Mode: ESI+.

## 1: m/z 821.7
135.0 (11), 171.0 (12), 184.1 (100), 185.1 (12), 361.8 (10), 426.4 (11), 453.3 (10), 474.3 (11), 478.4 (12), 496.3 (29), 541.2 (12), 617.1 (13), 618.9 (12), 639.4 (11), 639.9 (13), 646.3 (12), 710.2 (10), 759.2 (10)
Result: Tentatively the lipid PC 37:0 (C45H90NO8P, [M+NH4]+). Retention time: 6.6 min.

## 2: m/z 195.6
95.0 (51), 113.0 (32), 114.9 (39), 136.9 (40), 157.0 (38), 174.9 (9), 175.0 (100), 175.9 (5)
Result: Likely inorganic or metal-containing ion. Retention time: 8.1 min.

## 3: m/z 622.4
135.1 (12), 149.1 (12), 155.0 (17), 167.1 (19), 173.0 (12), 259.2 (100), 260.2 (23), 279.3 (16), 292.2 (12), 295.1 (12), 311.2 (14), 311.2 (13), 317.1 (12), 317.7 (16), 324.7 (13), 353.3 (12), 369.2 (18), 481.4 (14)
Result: Tentative composition C32H65NO8P+. Retention time: 7.5 min.

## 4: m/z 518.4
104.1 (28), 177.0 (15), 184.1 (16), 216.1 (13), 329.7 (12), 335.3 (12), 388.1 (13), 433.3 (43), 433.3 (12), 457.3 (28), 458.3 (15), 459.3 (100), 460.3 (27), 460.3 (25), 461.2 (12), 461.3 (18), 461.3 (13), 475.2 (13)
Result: Tentative composition C25H54NNaO6P+. This scan alone may not settle the call. Retention time: 6.7 min.

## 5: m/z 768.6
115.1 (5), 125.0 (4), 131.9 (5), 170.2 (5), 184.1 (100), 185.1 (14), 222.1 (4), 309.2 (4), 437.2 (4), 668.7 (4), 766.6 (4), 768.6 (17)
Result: Ion C44H83NO7P+, likely [M+H]+ of C44H82NO7P; structure open. Likely class: Glycerophospholipids. Retention time: 6.9 min.

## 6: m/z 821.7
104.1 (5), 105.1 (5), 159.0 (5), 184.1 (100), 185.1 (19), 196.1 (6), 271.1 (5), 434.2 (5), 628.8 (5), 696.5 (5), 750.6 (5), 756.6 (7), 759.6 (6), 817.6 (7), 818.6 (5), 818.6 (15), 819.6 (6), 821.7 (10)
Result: Likely the lipid PC 37:0 (C45H90NO8P, [M+NH4]+). Retention time: 9.3 min.

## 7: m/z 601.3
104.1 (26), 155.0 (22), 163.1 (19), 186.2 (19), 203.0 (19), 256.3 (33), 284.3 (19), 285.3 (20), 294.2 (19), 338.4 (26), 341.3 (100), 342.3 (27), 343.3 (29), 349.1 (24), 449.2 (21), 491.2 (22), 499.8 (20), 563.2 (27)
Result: The ion is C27H54O12P+. This scan alone may not settle the call. Retention time: 6.8 min.

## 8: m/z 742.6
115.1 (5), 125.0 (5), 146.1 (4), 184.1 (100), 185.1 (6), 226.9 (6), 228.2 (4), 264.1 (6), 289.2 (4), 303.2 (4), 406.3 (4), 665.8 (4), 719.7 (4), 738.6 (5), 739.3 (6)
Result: Ion C42H81NO7P+, likely [M+H]+ of C42H80NO7P; structure open. Retention time: 8.9 min.

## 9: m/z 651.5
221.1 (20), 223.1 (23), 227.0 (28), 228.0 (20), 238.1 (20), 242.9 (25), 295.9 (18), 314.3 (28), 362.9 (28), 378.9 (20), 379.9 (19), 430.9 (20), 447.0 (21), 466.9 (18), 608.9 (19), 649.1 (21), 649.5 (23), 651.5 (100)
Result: Likely inorganic or metal-containing ion. Retention time: 12.3 min.

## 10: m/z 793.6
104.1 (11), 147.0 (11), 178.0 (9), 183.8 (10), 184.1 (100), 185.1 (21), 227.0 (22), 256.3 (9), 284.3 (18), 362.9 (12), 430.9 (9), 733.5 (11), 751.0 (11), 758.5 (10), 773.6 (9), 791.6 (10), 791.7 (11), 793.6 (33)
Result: Tentative composition C43H90N2O8P+. Retention time: 9.9 min.

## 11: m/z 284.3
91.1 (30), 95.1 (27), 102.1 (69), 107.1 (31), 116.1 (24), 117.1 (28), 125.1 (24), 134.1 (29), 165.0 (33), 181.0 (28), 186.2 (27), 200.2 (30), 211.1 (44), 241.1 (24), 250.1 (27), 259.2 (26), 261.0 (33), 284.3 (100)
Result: Tentative composition C18H38NO+. This scan alone may not settle the call. Retention time: 8.2 min.

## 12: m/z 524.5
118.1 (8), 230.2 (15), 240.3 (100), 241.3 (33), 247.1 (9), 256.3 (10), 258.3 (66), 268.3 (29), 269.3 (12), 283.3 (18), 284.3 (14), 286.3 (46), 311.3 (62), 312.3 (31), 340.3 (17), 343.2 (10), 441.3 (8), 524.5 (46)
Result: Tentative composition C34H70NO2+. Retention time: 9.7 min.

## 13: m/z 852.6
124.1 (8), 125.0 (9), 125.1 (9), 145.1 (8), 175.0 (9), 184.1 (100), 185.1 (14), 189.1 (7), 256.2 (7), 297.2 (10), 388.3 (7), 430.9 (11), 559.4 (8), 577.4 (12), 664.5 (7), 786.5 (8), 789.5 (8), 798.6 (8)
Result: Tentative composition C48H80NNaO8P+. Retention time: 9.6 min.

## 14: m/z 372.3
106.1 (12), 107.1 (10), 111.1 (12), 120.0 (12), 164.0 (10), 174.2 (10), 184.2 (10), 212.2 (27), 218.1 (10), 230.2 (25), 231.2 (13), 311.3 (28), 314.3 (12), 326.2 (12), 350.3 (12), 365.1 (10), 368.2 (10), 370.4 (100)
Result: Tentative composition C22H46NO3+. Retention time: 6.9 min.

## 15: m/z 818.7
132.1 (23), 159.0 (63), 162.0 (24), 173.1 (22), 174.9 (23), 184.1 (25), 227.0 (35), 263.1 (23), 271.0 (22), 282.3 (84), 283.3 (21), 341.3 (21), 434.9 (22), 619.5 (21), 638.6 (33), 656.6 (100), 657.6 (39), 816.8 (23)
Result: Tentative composition C46H92NO10+. This scan alone may not settle the call. Retention time: 11.8 min.

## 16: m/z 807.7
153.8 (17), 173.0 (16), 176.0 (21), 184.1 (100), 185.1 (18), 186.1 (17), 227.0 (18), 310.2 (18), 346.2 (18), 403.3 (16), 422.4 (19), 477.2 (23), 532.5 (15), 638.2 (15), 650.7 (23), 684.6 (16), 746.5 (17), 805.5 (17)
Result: Tentative composition C44H92N2O8P+. This scan alone may not settle the call. Retention time: 7.1 min.

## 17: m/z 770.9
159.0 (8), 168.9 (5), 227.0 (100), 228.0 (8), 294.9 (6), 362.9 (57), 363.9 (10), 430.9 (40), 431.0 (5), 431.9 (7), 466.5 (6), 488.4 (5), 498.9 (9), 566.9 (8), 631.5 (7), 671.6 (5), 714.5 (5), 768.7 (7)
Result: Likely salt cluster ion: C11H7O18F6Na10+. This scan alone may not settle the call. Retention time: 12.9 min.

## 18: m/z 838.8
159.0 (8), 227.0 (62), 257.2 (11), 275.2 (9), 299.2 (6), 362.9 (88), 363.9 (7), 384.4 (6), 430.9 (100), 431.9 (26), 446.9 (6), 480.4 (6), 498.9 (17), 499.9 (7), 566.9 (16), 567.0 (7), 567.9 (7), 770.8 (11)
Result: Likely salt cluster ion: C12H12O24Na13+. This scan alone may not settle the call. Retention time: 12.6 min.

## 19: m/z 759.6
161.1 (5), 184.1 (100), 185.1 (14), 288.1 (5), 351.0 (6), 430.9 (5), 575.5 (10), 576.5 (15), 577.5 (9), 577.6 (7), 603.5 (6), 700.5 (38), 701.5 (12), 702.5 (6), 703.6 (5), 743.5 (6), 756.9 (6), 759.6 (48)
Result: Tentative composition C41H80N2O8P+. Retention time: 9.3 min.

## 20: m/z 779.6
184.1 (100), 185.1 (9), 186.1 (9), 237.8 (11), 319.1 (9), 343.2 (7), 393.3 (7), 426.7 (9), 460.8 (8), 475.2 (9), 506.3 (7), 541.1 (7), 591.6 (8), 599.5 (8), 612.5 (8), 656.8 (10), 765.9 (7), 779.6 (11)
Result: Tentative composition C42H88N2O8P+. Retention time: 6.9 min.

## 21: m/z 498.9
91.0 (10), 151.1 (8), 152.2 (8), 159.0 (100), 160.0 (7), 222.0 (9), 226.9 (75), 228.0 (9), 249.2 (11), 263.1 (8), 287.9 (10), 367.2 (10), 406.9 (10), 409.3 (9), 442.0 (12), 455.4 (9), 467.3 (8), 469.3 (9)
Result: Likely inorganic or metal-containing ion. This scan alone may not settle the call. Retention time: 10.9 min.

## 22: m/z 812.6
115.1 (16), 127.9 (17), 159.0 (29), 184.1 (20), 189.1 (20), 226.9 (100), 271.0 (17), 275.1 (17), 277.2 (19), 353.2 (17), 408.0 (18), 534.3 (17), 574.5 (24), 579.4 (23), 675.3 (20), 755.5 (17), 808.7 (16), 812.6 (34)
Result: Tentative composition C46H87NO8P+. This scan alone may not settle the call. Retention time: 10.8 min.

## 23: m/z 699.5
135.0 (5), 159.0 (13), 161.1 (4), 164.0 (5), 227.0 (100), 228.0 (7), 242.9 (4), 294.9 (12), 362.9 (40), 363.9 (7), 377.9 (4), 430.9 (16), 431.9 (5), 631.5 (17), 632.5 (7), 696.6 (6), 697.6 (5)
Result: Likely inorganic or metal-containing ion. Retention time: 13.0 min.

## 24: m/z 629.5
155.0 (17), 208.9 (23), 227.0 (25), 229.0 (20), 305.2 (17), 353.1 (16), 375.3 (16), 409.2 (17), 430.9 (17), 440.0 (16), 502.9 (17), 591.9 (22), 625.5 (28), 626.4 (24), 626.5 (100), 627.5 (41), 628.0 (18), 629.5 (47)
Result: Likely inorganic or metal-containing ion. Retention time: 12.3 min.

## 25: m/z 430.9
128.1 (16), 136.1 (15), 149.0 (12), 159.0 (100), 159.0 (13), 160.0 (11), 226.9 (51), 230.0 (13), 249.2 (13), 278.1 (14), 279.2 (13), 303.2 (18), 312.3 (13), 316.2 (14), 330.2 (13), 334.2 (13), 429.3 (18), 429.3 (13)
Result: Likely inorganic or metal-containing ion. This scan alone may not settle the call. Retention time: 11.8 min.

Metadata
Organism listed for the study: Bryozoan and Tunicates
Instrument: maXis
Study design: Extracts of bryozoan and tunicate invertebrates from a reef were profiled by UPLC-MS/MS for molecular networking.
Preparation in this study: Invertebrate extracts analysed by UPLC-MS/MS on a maXis instrument.
Material: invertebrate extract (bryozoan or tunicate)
Method: UPLC-MS/MS, maXis
Title: Moorea Reef Invertebrate Interactions UPLC MS/MS
